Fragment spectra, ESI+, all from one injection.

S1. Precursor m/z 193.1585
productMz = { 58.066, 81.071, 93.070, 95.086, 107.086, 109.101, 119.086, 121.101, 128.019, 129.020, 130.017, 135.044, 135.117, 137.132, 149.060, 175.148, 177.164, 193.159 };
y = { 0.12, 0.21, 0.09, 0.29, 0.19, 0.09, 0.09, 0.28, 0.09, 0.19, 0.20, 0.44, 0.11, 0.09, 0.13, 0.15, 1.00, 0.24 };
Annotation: The ion is C13H21O+. Observed at 4.0 min.

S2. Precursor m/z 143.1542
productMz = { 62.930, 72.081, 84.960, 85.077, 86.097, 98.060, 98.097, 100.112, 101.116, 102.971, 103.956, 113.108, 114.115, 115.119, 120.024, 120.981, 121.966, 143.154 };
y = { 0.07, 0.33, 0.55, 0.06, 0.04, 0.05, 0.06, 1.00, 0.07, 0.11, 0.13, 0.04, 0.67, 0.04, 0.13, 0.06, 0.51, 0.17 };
annotation = ["", "C4H10N+ (loss of C4H9N)", "", "C4H9N2+ (loss of C4H10)", "C5H12N+ (loss of C3H7N)", "", "C6H12N+ (loss of C2H7N)", "C6H14N+ (loss of C2H5N)", "", "", "", "", "", "", "", "", "", "C8H19N2+ (precursor)"]
Annotation: Ion C8H19N2+, likely [M+H]+ of C8H18N2; structure open. Confidence 0.74. Observed at 4.0 min.

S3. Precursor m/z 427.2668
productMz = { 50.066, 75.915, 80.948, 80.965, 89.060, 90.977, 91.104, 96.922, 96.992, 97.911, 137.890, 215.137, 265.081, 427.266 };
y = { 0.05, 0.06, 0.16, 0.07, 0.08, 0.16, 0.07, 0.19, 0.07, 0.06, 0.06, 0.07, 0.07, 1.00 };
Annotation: The ion is C21H40NaO7+. Another ion of the same compound would help confirm this. Observed at 4.1 min.

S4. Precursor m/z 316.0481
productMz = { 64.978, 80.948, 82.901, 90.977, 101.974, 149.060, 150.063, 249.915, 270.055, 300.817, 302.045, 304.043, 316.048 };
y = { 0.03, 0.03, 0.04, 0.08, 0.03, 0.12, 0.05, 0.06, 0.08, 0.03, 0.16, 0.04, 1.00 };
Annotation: Formula candidates: C12H14NO7S+ 0.10. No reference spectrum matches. Observed at 3.9 min.

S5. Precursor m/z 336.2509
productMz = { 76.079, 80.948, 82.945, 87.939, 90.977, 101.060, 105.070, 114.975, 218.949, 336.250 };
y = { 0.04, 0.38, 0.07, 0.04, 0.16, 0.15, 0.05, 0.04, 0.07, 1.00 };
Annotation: By mass alone: 105.070 C8H9+, 101.060 C5H9O2+. No confident formula. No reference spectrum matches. Observed at 4.1 min.

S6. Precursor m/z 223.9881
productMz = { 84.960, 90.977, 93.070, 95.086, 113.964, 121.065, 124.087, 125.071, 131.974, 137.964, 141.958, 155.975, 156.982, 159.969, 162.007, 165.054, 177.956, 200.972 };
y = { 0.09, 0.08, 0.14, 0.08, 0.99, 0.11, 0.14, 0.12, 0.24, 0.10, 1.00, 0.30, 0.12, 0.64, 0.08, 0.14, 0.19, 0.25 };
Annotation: Likely inorganic or metal-containing ion. Confidence 0.80. Observed at 3.9 min.

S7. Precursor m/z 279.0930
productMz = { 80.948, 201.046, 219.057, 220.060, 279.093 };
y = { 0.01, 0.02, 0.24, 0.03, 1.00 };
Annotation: Tentative composition C18H16OP+. Observed at 4.2 min.

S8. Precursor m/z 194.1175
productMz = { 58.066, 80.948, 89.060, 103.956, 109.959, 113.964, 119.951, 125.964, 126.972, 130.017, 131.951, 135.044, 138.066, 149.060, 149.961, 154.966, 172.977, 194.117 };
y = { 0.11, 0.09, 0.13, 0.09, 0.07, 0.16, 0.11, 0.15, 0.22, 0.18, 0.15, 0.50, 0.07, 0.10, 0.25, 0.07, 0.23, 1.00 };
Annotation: The ion is C11H16NO2+. A better scan would help confirm this. Observed at 3.9 min.

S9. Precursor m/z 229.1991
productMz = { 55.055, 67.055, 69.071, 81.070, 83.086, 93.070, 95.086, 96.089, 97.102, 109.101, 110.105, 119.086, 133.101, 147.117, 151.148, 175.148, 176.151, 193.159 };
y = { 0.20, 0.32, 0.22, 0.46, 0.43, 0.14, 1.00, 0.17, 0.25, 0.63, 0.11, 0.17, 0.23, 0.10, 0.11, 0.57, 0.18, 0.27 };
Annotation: The ion is C13H26NO2+. Likely class: Fatty Acyls. What was isolated is the M+1 isotope of that ion. Confidence 0.98. Observed at 4.0 min.

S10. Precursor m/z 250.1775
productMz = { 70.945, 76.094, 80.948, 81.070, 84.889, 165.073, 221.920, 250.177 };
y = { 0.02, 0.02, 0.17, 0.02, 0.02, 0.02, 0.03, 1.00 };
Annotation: The ion is C13H25NNaO2+. Another ion of the same compound would help confirm this. Observed at 4.0 min.

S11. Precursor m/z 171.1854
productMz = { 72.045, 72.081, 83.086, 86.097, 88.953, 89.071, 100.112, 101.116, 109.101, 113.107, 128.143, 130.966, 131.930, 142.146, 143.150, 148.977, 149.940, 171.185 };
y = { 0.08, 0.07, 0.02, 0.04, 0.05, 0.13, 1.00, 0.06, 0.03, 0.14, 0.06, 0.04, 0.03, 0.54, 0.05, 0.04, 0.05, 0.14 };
annotation = ["", "C4H10N+ (loss of C6H13N)", "", "", "", "", "C6H14N+ (loss of C4H9N)", "", "", "C6H13N2+ (loss of C4H10)", "C8H18N+ (loss of C2H5N)", "", "", "", "", "", "", "C10H23N2+ (precursor)"]
Annotation: Ion C10H23N2+, likely [M+H]+ of C10H22N2; structure open. Confidence 0.89. Observed at 4.0 min.
Chance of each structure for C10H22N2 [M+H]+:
- N,N,N',N'-tetraethylethene-1,2-diamine, CCN(C=CN(CC)CC)CC, p=0.17
- not listed, p=0.83

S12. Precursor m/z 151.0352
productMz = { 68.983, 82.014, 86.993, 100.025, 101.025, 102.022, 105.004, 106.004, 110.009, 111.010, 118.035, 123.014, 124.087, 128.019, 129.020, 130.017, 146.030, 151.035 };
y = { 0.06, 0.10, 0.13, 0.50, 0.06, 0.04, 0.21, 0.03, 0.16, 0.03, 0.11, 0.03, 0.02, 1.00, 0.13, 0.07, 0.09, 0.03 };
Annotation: Likely magnesium adduct ion: MgC5H7N2O2+. Confidence 0.79. Observed at 4.0 min.

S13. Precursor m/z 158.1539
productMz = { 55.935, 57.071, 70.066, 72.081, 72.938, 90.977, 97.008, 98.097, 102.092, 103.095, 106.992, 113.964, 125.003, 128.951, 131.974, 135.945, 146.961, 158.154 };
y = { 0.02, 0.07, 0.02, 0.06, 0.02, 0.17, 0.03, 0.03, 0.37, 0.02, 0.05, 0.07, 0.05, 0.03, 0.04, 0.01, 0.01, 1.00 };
annotation = ["", "C4H9+ (loss of C5H11NO)", "C4H8N+ (loss of C5H12O)", "C4H10N+ (loss of C5H10O)", "", "", "", "C6H12N+ (loss of C3H8O)", "C5H12NO+ (loss of C4H8)", "", "", "", "", "", "", "", "", "C9H20NO+ (precursor)"]
Annotation: Ion C9H20NO+, likely [M+H]+ of C9H19NO; structure open. Confidence 0.90. Observed at 4.1 min.
Chance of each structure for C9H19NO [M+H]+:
- N-(2-methylpropyl)pentanamide, CCCCC(=O)NCC(C)C, p=0.11
- 3-methyl-N-(2-methylpropyl)butanamide, CC(C)CNC(=O)CC(C)C, p=0.08
- N,N-dibutylformamide, CCCCN(C=O)CCCC, p=0.04
- not listed, p=0.77

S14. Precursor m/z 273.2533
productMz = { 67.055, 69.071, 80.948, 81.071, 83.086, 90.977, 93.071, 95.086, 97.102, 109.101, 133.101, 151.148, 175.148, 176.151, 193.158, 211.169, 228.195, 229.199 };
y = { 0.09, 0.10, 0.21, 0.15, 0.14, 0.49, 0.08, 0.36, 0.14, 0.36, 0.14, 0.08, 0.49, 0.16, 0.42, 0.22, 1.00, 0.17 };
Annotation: Neutral losses: C2H7N to 228.195. No confident formula. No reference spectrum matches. Observed at 4.1 min.

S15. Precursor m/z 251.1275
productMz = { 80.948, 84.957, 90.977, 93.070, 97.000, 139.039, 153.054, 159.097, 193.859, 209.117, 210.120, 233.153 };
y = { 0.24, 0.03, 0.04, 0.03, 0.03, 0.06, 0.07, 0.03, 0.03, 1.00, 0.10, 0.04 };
annotation = ["", "", "", "", "", "C7H7O3+ (loss of C7H12O)", "C8H9O3+ (loss of C6H10O)", "", "", "C12H17O3+ (loss of C2H2O)", "", ""]
Annotation: Tentative composition C14H19O4+. Another ion of the same compound would help confirm this. Confidence 0.72. Observed at 3.9 min.

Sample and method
Organism: Homo sapiens
Instrument: Q Exactive
Material: blood plasma
Study: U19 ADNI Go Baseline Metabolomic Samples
Keywords: plasma
MassIVE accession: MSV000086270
